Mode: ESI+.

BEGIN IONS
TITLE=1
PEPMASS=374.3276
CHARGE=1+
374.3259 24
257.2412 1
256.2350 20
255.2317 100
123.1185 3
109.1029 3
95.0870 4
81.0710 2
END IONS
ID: Tentatively bis(2-hydroxyethyl)-methyl-(2-tetradecanoyloxyethyl)azanium, CCCCCCCCCCCCCC(=O)OCC[N+](C)(CCO)CCO or a related isomer (C21H44NO4, [M]+). This scan alone may not settle the call. tR 308 s.
Candidates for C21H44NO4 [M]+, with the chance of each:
bis(2-hydroxyethyl)-methyl-(2-tetradecanoyloxyethyl)azanium, CCCCCCCCCCCCCC(=O)OCC[N+](C)(CCO)CCO, p=50%
none of these, p=50%
Peak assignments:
374.3259 precursor
255.2317 C16H31O2+

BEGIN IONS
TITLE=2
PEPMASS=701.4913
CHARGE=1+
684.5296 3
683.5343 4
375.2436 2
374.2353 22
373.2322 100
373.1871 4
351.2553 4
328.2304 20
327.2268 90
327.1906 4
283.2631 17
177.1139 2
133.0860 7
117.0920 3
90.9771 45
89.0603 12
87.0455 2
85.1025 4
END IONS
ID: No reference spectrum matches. No formula scored well. Fragments with one fitting formula: 133.0860 C6H13O3+, 89.0603 C4H9O2+. tR 340 s.

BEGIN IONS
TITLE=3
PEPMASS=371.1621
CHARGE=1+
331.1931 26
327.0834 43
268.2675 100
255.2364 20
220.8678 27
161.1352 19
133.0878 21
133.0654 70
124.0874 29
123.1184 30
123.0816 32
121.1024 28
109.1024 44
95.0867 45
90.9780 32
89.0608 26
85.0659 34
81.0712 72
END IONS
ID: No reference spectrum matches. No formula scored well. Fragments with one fitting formula: 124.0874 C6H10N3+. tR 313 s.

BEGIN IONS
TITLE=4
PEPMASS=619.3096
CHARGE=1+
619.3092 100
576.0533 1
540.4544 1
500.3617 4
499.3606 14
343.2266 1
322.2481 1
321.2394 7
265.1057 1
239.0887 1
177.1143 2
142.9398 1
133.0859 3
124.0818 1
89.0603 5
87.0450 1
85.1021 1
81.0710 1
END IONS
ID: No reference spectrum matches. No formula scored well. Fragments with one fitting formula: 133.0859 C6H13O3+, 89.0603 C4H9O2+. Possible markers: 133.0859 (polyethylene glycol unit), 89.0603 (polyethylene glycol unit). tR 331 s.

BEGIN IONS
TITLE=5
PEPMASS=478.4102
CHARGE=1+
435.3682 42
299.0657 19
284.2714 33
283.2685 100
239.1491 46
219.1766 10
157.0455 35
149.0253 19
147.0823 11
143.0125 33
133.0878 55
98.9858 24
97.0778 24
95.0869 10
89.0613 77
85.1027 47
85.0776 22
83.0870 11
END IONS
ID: Best ion formula, uncertain: C26H56NO6+. This ion alone may not settle the call. Some main peaks are unassigned, so the spectrum may be mixed. tR 352 s.

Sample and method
Listed for the study as a whole: Homo sapiens, environmental samples
Mass spectrometer: Orbitrap (Q-Exactive)
Preparation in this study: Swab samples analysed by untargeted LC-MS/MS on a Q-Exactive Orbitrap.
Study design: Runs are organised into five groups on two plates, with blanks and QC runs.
Sample: material: swab
Accession: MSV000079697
